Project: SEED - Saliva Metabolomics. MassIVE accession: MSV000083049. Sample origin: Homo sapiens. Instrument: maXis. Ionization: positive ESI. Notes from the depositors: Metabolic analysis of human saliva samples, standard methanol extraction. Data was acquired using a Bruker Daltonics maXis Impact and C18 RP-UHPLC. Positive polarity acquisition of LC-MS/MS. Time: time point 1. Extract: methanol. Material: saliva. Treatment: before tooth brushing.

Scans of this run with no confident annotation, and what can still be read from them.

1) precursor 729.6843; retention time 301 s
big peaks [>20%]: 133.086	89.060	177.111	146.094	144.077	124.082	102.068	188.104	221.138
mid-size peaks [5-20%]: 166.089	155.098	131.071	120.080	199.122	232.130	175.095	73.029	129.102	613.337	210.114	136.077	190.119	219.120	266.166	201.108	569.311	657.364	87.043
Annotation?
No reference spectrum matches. No formula scored well. By mass alone: 144.077 C5H10N3O2+, 89.060 C4H9O2+, 73.029 C3H5O2+. Often a marker: 89.060 (polyethylene glycol unit); isomers are possible.

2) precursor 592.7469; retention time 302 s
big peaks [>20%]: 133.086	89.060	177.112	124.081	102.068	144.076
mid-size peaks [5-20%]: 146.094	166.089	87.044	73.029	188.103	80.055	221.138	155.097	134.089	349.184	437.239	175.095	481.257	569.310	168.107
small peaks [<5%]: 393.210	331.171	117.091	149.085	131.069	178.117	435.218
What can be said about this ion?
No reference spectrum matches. No formula scored well. By mass alone: 89.060 C4H9O2+, 87.044 C4H7O2+, 73.029 C3H5O2+. Often a marker: 89.060 (polyethylene glycol unit); isomers are possible.

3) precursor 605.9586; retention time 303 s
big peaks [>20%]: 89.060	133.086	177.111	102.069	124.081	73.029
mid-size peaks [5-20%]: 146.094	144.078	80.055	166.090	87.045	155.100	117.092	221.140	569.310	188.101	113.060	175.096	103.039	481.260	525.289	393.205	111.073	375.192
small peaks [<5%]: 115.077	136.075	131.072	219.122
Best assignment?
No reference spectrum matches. No formula scored well. By mass alone: 103.039 C4H7O3+, 89.060 C4H9O2+, 87.045 C4H7O2+, 73.029 C3H5O2+. Often a marker: 89.060 (polyethylene glycol unit); isomers are possible.

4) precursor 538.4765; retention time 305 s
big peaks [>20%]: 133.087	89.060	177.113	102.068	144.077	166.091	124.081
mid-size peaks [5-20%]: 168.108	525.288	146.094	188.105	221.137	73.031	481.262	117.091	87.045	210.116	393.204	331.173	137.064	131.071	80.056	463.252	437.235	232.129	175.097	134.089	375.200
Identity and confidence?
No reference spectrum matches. No formula scored well. By mass alone: 144.077 C5H10N3O2+, 89.060 C4H9O2+, 87.045 C4H7O2+. Often a marker: 89.060 (polyethylene glycol unit); isomers are possible.

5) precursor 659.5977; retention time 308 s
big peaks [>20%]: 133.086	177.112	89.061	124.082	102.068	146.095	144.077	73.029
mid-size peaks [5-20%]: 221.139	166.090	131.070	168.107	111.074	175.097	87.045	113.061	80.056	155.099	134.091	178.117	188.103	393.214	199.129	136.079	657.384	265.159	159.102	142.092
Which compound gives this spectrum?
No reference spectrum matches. No formula scored well. By mass alone: 89.061 C4H9O2+, 87.045 C4H7O2+, 73.029 C3H5O2+. Often a marker: 89.061 (polyethylene glycol unit); isomers are possible.

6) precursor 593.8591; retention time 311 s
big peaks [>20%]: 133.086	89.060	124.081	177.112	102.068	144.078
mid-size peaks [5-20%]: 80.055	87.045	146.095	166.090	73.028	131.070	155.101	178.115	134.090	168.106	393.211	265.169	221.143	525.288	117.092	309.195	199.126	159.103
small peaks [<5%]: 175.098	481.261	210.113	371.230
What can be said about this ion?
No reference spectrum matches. No formula scored well. By mass alone: 89.060 C4H9O2+, 87.045 C4H7O2+, 73.028 C3H5O2+. Often a marker: 89.060 (polyethylene glycol unit); isomers are possible.

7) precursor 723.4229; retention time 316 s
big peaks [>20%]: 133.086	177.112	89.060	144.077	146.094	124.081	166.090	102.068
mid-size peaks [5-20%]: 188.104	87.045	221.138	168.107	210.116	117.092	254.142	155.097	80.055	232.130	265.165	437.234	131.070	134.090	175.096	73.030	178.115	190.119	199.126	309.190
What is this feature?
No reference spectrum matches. No formula scored well. By mass alone: 89.060 C4H9O2+, 87.045 C4H7O2+, 73.030 C3H5O2+. Often a marker: 89.060 (polyethylene glycol unit); isomers are possible.

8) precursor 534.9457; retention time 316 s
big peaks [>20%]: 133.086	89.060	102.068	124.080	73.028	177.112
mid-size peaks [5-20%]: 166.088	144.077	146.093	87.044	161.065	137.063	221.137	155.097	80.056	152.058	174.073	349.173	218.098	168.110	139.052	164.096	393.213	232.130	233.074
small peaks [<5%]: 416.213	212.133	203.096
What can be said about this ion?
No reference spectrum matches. No formula scored well. By mass alone: 144.077 C5H10N3O2+, 89.060 C4H9O2+, 87.044 C4H7O2+, 73.028 C3H5O2+. Often a marker: 89.060 (polyethylene glycol unit); isomers are possible.

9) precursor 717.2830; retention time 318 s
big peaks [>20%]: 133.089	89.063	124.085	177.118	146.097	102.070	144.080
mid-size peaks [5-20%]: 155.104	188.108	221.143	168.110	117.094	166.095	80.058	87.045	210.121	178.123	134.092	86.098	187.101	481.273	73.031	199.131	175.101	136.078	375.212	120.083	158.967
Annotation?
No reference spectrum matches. No formula scored well. By mass alone: 87.045 C4H7O2+, 86.098 C5H12N+.

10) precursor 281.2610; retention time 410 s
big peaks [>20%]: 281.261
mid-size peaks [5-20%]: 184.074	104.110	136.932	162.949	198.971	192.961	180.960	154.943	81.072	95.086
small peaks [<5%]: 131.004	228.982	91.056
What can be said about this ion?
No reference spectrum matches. No formula scored well. By mass alone: 95.086 C7H11+.

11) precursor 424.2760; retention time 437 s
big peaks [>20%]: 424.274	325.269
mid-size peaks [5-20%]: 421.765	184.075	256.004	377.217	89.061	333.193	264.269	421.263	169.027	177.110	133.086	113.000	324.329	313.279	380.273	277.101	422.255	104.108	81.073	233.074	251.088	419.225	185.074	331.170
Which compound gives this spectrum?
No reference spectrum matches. No formula scored well. By mass alone: 104.108 C5H14NO+, 89.061 C4H9O2+. Often a marker: 104.108 (choline), 89.061 (polyethylene glycol unit); isomers are possible.

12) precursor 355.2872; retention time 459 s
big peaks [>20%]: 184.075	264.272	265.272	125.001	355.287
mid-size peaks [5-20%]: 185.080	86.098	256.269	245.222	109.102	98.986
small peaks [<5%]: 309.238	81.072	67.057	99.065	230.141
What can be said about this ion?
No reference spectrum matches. No formula scored well. By mass alone: 109.102 C8H13+, 86.098 C5H12N+.

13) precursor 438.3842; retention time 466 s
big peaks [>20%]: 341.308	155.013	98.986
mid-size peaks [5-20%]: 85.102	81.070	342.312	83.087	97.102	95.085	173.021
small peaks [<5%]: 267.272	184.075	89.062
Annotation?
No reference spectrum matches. No formula scored well. By mass alone: 97.102 C7H13+, 85.102 C6H13+, 83.087 C6H11+, 81.070 C6H9+.

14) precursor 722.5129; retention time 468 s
big peaks [>20%]: 542.494	666.489	722.515 [precursor]	585.530	679.473 [C37H69NaO7P+ loss of C2H5N]	283.267 [C18H35O2+]	184.075	164.010 [C2H8NNaO4P+]	667.492
mid-size peaks [5-20%]: 146.984 [C2H5NaO4P+]	543.500	120.967	680.475	279.271 [C19H35O+]	439.228 [C21H37NaO6P+]	581.494 [C37H66NaO3+ loss of C2H8NO4P]	586.529	559.513	537.490	560.515	133.086
small peaks [<5%]: 330.282 [C22H36NO+]	681.480	121.103 [C9H13+]	144.079 [C8H11NNa+]	417.243	146.000 [C2H6NNaO3P+]	582.501
What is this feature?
Ion formula probably C39H74NNaO7P+. This scan alone may not settle the call.

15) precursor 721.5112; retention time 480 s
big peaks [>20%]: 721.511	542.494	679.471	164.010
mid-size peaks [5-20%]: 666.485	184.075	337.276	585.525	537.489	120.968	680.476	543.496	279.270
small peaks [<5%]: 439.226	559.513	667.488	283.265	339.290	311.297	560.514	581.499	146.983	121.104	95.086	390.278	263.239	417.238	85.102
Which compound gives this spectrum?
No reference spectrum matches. No formula scored well. By mass alone: 95.086 C7H11+, 85.102 C6H13+.

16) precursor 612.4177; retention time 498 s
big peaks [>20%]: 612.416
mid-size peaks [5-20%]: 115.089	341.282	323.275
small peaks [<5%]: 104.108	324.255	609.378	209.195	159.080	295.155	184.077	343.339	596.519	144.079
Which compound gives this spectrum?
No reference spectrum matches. No formula scored well. By mass alone: 115.089 C5H11N2O+, 104.108 C5H14NO+. Often a marker: 104.108 (choline); isomers are possible.

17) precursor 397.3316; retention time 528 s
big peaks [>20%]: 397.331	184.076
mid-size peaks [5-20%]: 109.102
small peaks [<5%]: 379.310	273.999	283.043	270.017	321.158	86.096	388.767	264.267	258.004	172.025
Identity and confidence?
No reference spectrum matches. Formula candidates: C24H45O4+ 0.10. By mass alone: 109.102 C8H13+, 86.096 C5H12N+.

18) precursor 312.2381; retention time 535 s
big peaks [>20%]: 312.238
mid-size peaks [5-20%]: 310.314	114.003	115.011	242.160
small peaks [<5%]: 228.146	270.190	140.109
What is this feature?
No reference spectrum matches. No formula scored well. Losses from the precursor: C3H6 to 270.190. By mass alone: 140.109 C8H14NO+.

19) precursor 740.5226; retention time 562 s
big peaks [>20%]: 603.538 [C37H72NaO4+ loss of C2H4NO4P]	164.009 [C2H8NNaO4P+]	740.522 [precursor]	599.504 [C37H68NaO4+ loss of C2H8NO4P]	577.523	697.481 [C37H71NaO8P+ loss of C2H5N]	120.967	604.543	578.526	600.506
mid-size peaks [5-20%]: 698.483	184.075	265.255 [C18H33O+]	308.296	601.514	95.087 [C7H11+]	339.294 [C21H39O3+]	282.280 [C18H36NO+]	441.239 [C21H39NaO6P+]	97.103 [C7H13+]
small peaks [<5%]: 579.527	135.117 [C10H15+]	239.237 [C16H31O+]	145.998 [C2H6NNaO3P+]	280.267 [C18H34NO+]	164.922	109.103	165.090
What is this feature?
Ion formula probably C39H76NNaO8P+. This scan alone may not settle the call.
